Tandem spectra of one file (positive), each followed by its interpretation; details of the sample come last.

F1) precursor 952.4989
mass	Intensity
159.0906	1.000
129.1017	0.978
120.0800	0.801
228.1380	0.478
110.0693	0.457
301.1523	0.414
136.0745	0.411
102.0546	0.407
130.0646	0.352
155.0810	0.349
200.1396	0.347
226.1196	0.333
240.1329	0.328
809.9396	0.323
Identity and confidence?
Small ions: 159.0906 C10H11N2+, 155.0810 C7H11N2O2+, 130.0646 C9H8N+, 102.0546 C4H8NO2+. Commonly read as 159.0906 (tryptophan immonium), 130.0646 (indole methylene), though other structures fit. Observed at 7.2 min.

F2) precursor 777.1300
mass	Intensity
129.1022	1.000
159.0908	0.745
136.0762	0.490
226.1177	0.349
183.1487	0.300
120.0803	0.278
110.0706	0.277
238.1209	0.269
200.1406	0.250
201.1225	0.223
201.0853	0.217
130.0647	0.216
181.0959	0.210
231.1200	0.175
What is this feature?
Small ions: 159.0908 C10H11N2+, 130.0647 C9H8N+, 110.0706 C5H8N3+. Commonly read as 159.0908 (tryptophan immonium), 130.0647 (indole methylene), 110.0706 (histidine immonium), though other structures fit. Observed at 7.3 min.

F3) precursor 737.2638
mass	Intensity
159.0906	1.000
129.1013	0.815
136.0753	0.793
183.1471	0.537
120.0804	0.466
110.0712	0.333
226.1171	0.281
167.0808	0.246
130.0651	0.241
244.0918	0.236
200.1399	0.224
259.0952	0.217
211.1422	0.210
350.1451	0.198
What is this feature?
Small ions: 159.0906 C10H11N2+, 136.0753 C8H10NO+, 130.0651 C9H8N+. Commonly read as 159.0906 (tryptophan immonium), 136.0753 (tyrosine immonium), 130.0651 (indole methylene), though other structures fit. Observed at 7.3 min.

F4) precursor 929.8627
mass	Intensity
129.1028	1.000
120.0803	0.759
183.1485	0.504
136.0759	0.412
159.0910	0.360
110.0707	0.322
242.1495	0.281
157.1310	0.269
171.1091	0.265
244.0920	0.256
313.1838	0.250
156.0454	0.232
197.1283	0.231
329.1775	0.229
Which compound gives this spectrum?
Small ions: 159.0910 C10H11N2+, 136.0759 C8H10NO+, 110.0707 C5H8N3+. Commonly read as 159.0910 (tryptophan immonium), 136.0759 (tyrosine immonium), 110.0707 (histidine immonium), though other structures fit. Observed at 7.4 min.

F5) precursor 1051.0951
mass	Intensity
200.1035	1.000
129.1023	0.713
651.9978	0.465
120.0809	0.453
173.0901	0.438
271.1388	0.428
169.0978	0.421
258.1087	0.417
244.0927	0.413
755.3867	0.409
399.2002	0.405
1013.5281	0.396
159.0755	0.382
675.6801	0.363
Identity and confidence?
Small ions: 159.0755 C6H11N2O3+. Observed at 7.4 min.

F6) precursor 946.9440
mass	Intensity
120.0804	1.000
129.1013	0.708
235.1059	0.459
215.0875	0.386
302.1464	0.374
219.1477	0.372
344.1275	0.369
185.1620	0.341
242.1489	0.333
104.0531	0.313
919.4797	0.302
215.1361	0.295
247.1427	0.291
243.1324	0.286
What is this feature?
Unknown. Observed at 7.7 min.

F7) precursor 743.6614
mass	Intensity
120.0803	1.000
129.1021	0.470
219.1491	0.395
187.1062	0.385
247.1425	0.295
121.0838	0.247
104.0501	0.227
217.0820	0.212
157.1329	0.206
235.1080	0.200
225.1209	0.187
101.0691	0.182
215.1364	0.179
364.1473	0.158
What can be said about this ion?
Small ions: 157.1329 C8H17N2O+. Observed at 7.7 min.

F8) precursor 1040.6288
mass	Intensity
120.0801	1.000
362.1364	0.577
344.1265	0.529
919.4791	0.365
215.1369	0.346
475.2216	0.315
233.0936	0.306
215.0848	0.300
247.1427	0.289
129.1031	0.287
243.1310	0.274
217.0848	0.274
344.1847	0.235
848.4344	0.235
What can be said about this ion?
No annotation. Observed at 7.7 min.

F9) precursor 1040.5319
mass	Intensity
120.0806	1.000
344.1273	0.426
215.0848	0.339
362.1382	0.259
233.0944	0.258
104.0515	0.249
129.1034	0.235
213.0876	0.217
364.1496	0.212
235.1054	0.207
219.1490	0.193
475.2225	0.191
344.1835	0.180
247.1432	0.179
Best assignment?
No annotation. Observed at 7.7 min.

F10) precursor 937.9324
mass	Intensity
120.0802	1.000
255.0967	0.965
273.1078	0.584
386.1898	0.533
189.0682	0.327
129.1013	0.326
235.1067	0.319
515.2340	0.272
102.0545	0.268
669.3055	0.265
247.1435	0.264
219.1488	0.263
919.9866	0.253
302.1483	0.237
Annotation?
Small ions: 102.0545 C4H8NO2+. Observed at 7.9 min.

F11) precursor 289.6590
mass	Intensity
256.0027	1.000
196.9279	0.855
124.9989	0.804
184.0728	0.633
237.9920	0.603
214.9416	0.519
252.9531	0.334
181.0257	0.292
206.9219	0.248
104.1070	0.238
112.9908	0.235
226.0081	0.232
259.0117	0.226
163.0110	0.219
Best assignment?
No confident match or formula. Observed at 8.9 min.

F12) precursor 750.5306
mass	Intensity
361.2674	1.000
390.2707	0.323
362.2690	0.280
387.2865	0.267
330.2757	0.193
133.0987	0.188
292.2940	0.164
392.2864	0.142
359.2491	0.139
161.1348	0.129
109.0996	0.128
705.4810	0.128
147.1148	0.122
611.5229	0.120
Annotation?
Not annotated. Observed at 13.5 min.

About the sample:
Source: Homo sapiens
Instrument: maXis
Method: aqueous extract, maXis
Material: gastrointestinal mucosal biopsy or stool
Data set: Human dataset
Tags: Human, Gastrointestinal tract
MassIVE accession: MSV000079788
